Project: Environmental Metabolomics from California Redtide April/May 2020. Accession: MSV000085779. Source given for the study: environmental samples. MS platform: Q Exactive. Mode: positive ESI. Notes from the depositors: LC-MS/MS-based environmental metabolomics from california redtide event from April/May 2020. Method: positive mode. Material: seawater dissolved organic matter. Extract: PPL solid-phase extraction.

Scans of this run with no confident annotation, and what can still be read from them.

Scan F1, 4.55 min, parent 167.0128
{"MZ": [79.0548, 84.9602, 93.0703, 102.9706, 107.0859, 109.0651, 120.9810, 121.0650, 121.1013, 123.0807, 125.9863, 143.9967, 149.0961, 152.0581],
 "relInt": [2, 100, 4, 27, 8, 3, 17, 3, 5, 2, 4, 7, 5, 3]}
Reads as inorganic or metal-containing ion.

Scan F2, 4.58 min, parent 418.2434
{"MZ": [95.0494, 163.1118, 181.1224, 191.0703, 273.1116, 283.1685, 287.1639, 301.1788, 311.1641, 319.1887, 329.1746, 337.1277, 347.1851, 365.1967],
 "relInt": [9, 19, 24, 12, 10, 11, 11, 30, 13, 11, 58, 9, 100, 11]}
Tentative composition C20H36NO8+.
Peak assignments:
- 95.0494 C6H7O+
- 163.1118 C11H15O+
- 181.1224 C11H17O2+
- 191.0703 C11H11O3+
- 287.1639 C18H23O3+
- 329.1746 C20H25O4+ (loss of H11NO4)
- 347.1851 C20H27O5+ (loss of H9NO3)
- 365.1967 C20H29O6+ (loss of 2 H2O + NH3)

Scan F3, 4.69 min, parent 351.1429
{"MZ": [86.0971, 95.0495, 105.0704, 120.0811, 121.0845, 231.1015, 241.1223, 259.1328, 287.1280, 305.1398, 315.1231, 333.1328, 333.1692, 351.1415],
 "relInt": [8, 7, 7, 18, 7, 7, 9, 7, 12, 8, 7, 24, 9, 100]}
Losses from the precursor: H2O to 333.1328, 2 H2O to 315.1231, CH2O2 + H2O to 287.1280. By mass alone: 120.0811 C8H10N+, 105.0704 C8H9+, 95.0495 C6H7O+, 86.0971 C5H12N+. Commonly read as 120.0811 (phenylalanine immonium), 86.0971 (leucine or isoleucine immonium), though other structures fit.

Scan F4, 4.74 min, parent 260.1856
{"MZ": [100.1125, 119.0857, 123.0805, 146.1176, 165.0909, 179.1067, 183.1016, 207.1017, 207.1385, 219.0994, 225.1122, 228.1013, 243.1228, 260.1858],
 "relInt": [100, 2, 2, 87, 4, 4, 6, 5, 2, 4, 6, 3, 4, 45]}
Tentative composition C13H26NO4+.
Peak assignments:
- 100.1125 C6H14N+
- 146.1176 C7H16NO2+
- 183.1016 C10H15O3+ (loss of C3H11NO)
- 260.1858 C13H26NO4+ (precursor)

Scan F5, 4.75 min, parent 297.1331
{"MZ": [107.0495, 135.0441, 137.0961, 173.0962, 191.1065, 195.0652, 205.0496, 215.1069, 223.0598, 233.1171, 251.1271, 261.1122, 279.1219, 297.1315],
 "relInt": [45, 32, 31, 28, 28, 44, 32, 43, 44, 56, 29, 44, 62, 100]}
Losses from the precursor: 2 H2O to 261.1122, CH2O2 + H2O to 233.1171. By mass alone: 137.0961 C9H13O+, 107.0495 C7H7O+.

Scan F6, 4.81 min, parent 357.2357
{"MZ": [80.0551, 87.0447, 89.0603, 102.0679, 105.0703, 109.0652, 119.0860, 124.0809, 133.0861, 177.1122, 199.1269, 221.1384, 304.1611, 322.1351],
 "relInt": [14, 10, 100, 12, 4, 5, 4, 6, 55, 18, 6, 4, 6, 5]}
By mass alone: 89.0603 C4H9O2+, 87.0447 C4H7O2+. Commonly read as 89.0603 (polyethylene glycol unit), though other structures fit.

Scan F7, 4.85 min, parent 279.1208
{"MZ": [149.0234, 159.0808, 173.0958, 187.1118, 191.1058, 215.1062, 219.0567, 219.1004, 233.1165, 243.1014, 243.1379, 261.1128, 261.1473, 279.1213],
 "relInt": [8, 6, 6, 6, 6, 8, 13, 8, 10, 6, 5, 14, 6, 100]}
Tentative composition C13H20NaO5+. This ion alone may not settle the call.
Peak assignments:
- 149.0234 C8H5O3+
- 159.0808 C11H11O+
- 173.0958 C12H13O+
- 187.1118 C13H15O+ (loss of H5NaO4)
- 219.1004 C11H16NaO3+ (loss of C2H4O2)
- 279.1213 C13H20NaO5+ (precursor)

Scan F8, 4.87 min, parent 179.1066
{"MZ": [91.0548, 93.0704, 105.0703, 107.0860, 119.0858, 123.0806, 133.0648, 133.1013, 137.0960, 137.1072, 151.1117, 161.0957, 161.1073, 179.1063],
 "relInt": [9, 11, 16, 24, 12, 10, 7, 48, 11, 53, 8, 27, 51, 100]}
Ion formula C11H15O2+; adduct and structure open.
Candidates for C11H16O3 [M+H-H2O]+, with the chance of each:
- Loliolide, CC1(C)CC(O)CC2(C)OC(=O)C=C12: 12%
- something else: 88%
Peak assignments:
- 91.0548 C7H7+ (loss of C4H8O2)
- 93.0704 C7H9+ (loss of C4H6O2)
- 105.0703 C8H9+ (loss of C3H6O2)
- 107.0860 C8H11+ (loss of C3H4O2)
- 119.0858 C9H11+ (loss of C2H4O2)
- 123.0806 C8H11O+ (loss of C3H4O)
- 133.0648 C9H9O+ (loss of C2H6O)
- 137.0960 C9H13O+ (loss of C2H2O)
- 151.1117 C10H15O+ (loss of CO)
- 161.0957 C11H13O+ (loss of H2O)
- 179.1063 C11H15O2+ (precursor)

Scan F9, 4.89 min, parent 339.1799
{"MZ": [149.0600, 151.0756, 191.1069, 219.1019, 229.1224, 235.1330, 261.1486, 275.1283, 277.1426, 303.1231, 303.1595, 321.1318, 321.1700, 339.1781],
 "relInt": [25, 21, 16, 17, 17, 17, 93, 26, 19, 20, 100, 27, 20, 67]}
Losses from the precursor: H2O to 321.1700, 2 H2O to 303.1595. Ranked ion formulas (unconfirmed): C18H27O6+ (81% of fragment height). Under C18H27O6+: peaks explained: 321.1700 C18H25O5+, 303.1595 C18H23O4+, 275.1283 C16H19O4+, 261.1486 C16H21O3+, 235.1330 C14H19O3+, 229.1224 C15H17O2+, 219.1019 C13H15O3+, 191.1069 C12H15O2+, 151.0756 C9H11O2+, 149.0600 C9H9O2+.

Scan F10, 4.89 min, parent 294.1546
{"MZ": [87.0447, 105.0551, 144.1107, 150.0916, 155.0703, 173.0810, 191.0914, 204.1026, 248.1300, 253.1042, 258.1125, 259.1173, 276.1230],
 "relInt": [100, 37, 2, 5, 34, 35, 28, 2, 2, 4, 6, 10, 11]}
Tentatively 3R-[3R-(3R-Hydroxybutyryloxy)-butyryloxy)buteric acid, CC(O)CC(=O)OC(C)CC(=O)OC(C)CC(=O)O (C12H20O7, [M+NH4]+). Class: Carboxylic acids and derivatives.
Candidates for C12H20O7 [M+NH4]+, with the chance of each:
- 3R-[3R-(3R-Hydroxybutyryloxy)-butyryloxy)buteric acid, CC(O)CC(=O)OC(C)CC(=O)OC(C)CC(=O)O: 69%
- something else: 31%
Peak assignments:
- 87.0447 C4H7O2+
- 105.0551 C4H9O3+
- 150.0916 C9H12NO+
- 155.0703 C8H11O3+
- 173.0810 C8H13O4+
- 191.0914 C8H15O5+
- 259.1173 C12H19O6+ (loss of H2O + NH3)

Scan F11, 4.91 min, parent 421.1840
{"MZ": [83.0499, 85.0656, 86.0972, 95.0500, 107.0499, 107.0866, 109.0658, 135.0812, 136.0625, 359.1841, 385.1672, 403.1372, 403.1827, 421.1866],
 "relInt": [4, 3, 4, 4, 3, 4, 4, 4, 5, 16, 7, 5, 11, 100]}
By mass alone: 107.0499 C7H7O+, 83.0499 C5H7O+.

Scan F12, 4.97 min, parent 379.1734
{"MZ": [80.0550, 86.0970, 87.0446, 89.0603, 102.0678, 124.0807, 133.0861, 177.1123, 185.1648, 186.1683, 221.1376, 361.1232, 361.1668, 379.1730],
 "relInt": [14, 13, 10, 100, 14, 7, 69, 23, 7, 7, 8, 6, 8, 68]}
By mass alone: 89.0603 C4H9O2+, 87.0446 C4H7O2+, 86.0970 C5H12N+. Commonly read as 89.0603 (polyethylene glycol unit), though other structures fit.

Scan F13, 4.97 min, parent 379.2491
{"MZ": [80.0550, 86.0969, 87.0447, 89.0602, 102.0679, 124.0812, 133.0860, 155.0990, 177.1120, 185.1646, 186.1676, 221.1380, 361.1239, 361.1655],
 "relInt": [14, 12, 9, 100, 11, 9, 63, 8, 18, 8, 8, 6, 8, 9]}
By mass alone: 89.0602 C4H9O2+, 87.0447 C4H7O2+, 86.0969 C5H12N+. Commonly read as 89.0602 (polyethylene glycol unit), though other structures fit.

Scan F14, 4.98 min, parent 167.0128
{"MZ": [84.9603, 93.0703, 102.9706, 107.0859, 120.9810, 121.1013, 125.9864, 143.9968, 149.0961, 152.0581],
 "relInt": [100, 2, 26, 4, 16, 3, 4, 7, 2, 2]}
Reads as inorganic or metal-containing ion.

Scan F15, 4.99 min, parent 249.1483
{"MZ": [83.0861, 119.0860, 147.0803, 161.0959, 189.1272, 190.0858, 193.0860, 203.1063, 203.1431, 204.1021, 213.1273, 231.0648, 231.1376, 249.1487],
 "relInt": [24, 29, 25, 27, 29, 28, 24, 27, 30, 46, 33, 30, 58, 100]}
Likely formula C15H20O3 ([M+H]+, ion C15H21O3+).
Peak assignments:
- 83.0861 C6H11+
- 119.0860 C9H11+
- 147.0803 C10H11O+
- 161.0959 C11H13O+ (loss of C4H8O2)
- 189.1272 C13H17O+ (loss of C2H4O2)
- 193.0860 C11H13O3+ (loss of C4H8)
- 203.1063 C13H15O2+ (loss of C2H6O)
- 203.1431 C14H19O+ (loss of CH2O2)
- 213.1273 C15H17O+ (loss of 2 H2O)
- 231.1376 C15H19O2+ (loss of H2O)
- 249.1487 C15H21O3+ (precursor)

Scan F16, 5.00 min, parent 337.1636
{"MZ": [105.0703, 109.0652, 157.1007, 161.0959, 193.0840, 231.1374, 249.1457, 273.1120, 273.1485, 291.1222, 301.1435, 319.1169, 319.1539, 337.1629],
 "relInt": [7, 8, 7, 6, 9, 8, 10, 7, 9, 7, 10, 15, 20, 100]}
Losses from the precursor: H2O to 319.1539, 2 H2O to 301.1435, CH2O2 + H2O to 273.1485, C6H12O6 to 157.1007. By mass alone: 109.0652 C7H9O+, 105.0703 C8H9+.

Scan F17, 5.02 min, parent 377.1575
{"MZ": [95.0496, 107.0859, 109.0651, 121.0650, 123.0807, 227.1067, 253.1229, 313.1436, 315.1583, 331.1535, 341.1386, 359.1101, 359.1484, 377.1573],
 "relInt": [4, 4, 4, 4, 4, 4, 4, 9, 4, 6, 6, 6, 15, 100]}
Losses from the precursor: H2O to 359.1484, CH2O2 to 331.1535. By mass alone: 123.0807 C8H11O+, 121.0650 C8H9O+, 109.0651 C7H9O+, 107.0859 C8H11+, 95.0496 C6H7O+.

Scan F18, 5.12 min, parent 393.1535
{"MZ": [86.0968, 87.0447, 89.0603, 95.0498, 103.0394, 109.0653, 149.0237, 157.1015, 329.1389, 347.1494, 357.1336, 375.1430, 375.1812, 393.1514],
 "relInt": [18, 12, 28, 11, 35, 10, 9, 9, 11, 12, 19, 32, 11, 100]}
Losses from the precursor: H2O to 375.1430, 2 H2O to 357.1336, CH2O2 to 347.1494, CH2O2 + H2O to 329.1389. By mass alone: 157.1015 C12H13+, 109.0653 C7H9O+, 103.0394 C4H7O3+, 95.0498 C6H7O+, 89.0603 C4H9O2+, 87.0447 C4H7O2+, 86.0968 C5H12N+. Commonly read as 89.0603 (polyethylene glycol unit), 86.0968 (leucine or isoleucine immonium), though other structures fit.

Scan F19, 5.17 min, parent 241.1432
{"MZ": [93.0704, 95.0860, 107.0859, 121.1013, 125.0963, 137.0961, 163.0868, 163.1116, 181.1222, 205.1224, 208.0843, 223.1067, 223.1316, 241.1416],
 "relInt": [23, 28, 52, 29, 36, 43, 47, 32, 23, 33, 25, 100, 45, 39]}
Likely formula C13H20O4 ([M+H]+, ion C13H21O4+). This scan alone may not settle the call.
Peak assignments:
- 93.0704 C7H9+
- 95.0860 C7H11+
- 107.0859 C8H11+
- 125.0963 C8H13O+
- 137.0961 C9H13O+
- 163.1116 C11H15O+ (loss of C2H6O3)
- 181.1222 C11H17O2+ (loss of C2H4O2)
- 205.1224 C13H17O2+ (loss of 2 H2O)
- 241.1416 C13H21O4+ (precursor)

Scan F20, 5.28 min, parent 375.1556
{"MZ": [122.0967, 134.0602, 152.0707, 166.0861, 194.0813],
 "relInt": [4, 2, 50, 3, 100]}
Likely formula C19H22N2O6 ([M+H]+, ion C19H23N2O6+).
Candidates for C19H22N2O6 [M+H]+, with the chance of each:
- Cc1c(C=O)[nH]c(Cc2[nH]c(C=O)c(C)c2CCC(=O)O)c1CCC(=O)O: 46%
- Cc1c(Cc2[nH]c(C=O)c(CCC(=O)O)c2C)[nH]c(C=O)c1CCC(=O)O (in silico): 3%
- something else: 51%
Peak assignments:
- 152.0707 C8H10NO2+
- 194.0813 C10H12NO3+

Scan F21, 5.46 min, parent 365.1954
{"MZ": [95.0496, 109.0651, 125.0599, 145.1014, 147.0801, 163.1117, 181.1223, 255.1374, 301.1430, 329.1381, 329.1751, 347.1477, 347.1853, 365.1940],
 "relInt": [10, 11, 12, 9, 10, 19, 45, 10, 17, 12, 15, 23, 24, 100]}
Losses from the precursor: H2O to 347.1853, 2 H2O to 329.1751. By mass alone: 163.1117 C11H15O+, 125.0599 C7H9O2+, 109.0651 C7H9O+, 95.0496 C6H7O+.

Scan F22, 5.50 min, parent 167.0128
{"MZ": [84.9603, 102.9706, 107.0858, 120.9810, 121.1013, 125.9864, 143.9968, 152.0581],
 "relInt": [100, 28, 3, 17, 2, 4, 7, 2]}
Reads as inorganic or metal-containing ion.

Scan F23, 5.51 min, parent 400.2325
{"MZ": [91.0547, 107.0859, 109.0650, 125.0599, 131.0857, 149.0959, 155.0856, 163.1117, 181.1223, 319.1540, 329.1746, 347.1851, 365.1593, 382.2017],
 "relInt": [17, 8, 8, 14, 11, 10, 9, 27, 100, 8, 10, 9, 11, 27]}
Likely formula C20H30O7 ([M+NH4]+, ion C20H34NO7+).
Peak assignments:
- 91.0547 C7H7+
- 107.0859 C8H11+
- 109.0650 C7H9O+
- 125.0599 C7H9O2+
- 131.0857 C10H11+
- 149.0959 C10H13O+
- 155.0856 C12H11+
- 163.1117 C11H15O+
- 181.1223 C11H17O2+
- 319.1540 C18H23O5+ (loss of C2H11NO2)
- 329.1746 C20H25O4+ (loss of H9NO3)
- 347.1851 C20H27O5+ (loss of 2 H2O + NH3)

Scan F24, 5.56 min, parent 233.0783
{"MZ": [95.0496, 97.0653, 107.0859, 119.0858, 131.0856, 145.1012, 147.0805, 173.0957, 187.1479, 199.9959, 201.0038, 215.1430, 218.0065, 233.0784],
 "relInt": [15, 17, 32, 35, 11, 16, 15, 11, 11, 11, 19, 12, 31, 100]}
Likely formula C11H14O4 ([M+Na]+, ion C11H14NaO4+). This scan alone may not settle the call.
Peak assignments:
- 95.0496 C6H7O+
- 97.0653 C6H9O+
- 107.0859 C8H11+
- 119.0858 C9H11+
- 131.0856 C10H11+
- 147.0805 C10H11O+ (loss of CH3NaO3)
- 233.0784 C11H14NaO4+ (precursor)

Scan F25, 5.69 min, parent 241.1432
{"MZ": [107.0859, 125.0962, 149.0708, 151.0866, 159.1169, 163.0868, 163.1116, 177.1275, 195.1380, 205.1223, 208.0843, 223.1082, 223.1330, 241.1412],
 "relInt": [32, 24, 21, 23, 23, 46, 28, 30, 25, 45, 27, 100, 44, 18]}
Likely formula C13H20O4 ([M+H]+, ion C13H21O4+).
Peak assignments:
- 107.0859 C8H11+
- 125.0962 C8H13O+
- 159.1169 C12H15+ (loss of CH6O4)
- 163.1116 C11H15O+ (loss of C2H6O3)
- 177.1275 C12H17O+ (loss of CH2O2 + H2O)
- 195.1380 C12H19O2+ (loss of CH2O2)
- 205.1223 C13H17O2+ (loss of 2 H2O)
- 223.1330 C13H19O3+ (loss of H2O)
- 241.1412 C13H21O4+ (precursor)

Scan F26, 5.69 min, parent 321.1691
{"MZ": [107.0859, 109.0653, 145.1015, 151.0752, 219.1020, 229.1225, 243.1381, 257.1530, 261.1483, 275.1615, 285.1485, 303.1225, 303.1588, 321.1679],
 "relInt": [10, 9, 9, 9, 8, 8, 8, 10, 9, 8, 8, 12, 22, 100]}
Losses from the precursor: H2O to 303.1588, 2 H2O to 285.1485, C2H4O2 to 261.1483, CH2O2 + H2O to 257.1530. By mass alone: 109.0653 C7H9O+, 107.0859 C8H11+.

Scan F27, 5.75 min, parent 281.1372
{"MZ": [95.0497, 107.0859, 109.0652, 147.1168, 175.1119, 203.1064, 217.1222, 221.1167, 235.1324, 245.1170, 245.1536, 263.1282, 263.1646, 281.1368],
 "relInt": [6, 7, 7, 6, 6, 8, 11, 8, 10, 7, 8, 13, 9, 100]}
Losses from the precursor: H2O to 263.1282, CH2O2 to 235.1324, C2H4O2 to 221.1167, CH2O2 + H2O to 217.1222. By mass alone: 147.1168 C11H15+, 109.0652 C7H9O+, 107.0859 C8H11+, 95.0497 C6H7O+.

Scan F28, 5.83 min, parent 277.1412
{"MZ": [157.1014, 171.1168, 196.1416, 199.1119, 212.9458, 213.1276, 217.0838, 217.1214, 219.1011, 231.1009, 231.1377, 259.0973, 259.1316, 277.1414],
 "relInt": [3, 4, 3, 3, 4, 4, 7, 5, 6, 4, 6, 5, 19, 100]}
Tentative composition C14H22NaO4+. This ion alone may not settle the call.
Peak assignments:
- 157.1014 C12H13+
- 171.1168 C13H15+
- 199.1119 C14H15O+ (loss of H7NaO3)
- 217.0838 C11H14NaO3+ (loss of C3H8O)
- 259.1316 C14H20NaO3+ (loss of H2O)
- 277.1414 C14H22NaO4+ (precursor)

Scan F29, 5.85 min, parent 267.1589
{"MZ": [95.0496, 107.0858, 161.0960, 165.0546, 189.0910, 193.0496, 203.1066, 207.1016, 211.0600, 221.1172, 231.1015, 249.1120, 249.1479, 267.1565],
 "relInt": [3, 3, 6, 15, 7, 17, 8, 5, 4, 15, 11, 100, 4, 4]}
Ion formula C15H23O4+; adduct and structure open. Some main peaks are unassigned, so the spectrum may be mixed.
